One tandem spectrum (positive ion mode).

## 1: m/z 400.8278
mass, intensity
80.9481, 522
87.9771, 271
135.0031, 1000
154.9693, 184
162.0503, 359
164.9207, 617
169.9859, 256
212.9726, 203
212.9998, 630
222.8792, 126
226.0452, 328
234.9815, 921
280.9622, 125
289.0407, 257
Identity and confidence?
Likely inorganic or metal-containing ion. This scan alone may not settle the call. (p = 0.78). Observed at 20 s.

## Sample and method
Species: Homo sapiens
MS platform: Q Exactive
Material: serum
Study: U19 T1000 Serum Untargeted Metabolomics
